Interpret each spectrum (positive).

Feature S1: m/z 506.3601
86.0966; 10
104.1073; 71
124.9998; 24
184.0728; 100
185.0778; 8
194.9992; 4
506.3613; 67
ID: A weak lead: LPC O-18:2, C26H52NO6P, [M+H]+. Estimated probability 0.50. Observed at 6.9 min.
Peak assignments: 86.0966 C5H12N+; 104.1073 C5H14NO+; 124.9998 C2H6O4P+; 506.3613 C26H53NO6P+ (precursor)

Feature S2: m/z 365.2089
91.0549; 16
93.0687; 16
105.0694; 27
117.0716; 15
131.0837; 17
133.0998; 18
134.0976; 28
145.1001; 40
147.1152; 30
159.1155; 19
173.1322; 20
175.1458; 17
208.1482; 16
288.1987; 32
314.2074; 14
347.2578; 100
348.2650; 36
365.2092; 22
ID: Best ion formula, uncertain: C22H30NaO3+. Observed at 7.3 min.

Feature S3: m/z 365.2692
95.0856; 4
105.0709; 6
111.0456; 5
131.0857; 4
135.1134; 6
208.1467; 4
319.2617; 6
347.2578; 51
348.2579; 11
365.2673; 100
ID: Tentative formulas, best first: C22H37O4+ 0.95. If right, neutral C22H36O4, [M+H]+. Under C22H37O4+: assigned ions: 347.2578 C22H35O3+, 319.2617 C21H35O2+, 131.0857 C10H11+, 95.0856 C7H11+. Precursor loses H2O to 347.2578. Observed at 7.3 min.

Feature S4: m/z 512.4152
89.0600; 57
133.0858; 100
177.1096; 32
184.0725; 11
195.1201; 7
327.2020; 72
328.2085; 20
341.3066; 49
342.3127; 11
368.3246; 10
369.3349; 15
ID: [M+NH4]+ of C26H54O8; a weak lead is Dodecylheptaglycol, CCCCCCCCCCCCOCCOCCOCCOCCOCCOCCOCCO or something close to it. Estimated probability 0.68. Observed at 7.8 min.
Structure candidates for C26H54O8 [M+NH4]+, most likely first: Dodecylheptaglycol, CCCCCCCCCCCCOCCOCCOCCOCCOCCOCCOCCO, p=0.68; other, p=0.32
Peak assignments: 89.0600 C4H9O2+; 133.0858 C6H13O3+; 327.2020 C14H31O8+; 369.3349 C23H45O3+

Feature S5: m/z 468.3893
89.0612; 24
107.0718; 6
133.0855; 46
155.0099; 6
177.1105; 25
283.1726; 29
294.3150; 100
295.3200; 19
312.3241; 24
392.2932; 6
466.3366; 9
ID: Best ion formula, uncertain: C24H54NO7+. Observed at 7.8 min.

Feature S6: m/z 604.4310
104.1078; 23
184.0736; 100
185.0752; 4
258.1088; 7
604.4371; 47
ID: C32H63NO7P+; most likely C32H62NO7P as [M+H]+. No structure assigned. Estimated probability 0.83. Observed at 8.6 min.
Peak assignments: 104.1078 C5H14NO+; 258.1088 C8H21NO6P+; 604.4371 C32H63NO7P+ (precursor)

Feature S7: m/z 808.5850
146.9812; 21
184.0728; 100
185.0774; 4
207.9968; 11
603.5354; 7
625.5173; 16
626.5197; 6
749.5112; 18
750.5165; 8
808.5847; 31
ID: Best ion formula, uncertain: C44H84NNaO8P+. Another ion of the same compound would help confirm this. Estimated probability 0.70. Observed at 9.9 min.
Peak assignments: 146.9812 C2H5NaO4P+; 603.5354 C39H71O4+; 749.5112 C41H75NaO8P+; 808.5847 C44H84NNaO8P+ (precursor)

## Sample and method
Source given for the study: food metagenome
Acquired on: maXis
Preparation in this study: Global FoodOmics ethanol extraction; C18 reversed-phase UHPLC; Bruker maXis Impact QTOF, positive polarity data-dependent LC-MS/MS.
Food type: Trout_raw
Extract: ethanol
Method: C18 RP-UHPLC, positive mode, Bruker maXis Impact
Material: small trout
Setting: food
Data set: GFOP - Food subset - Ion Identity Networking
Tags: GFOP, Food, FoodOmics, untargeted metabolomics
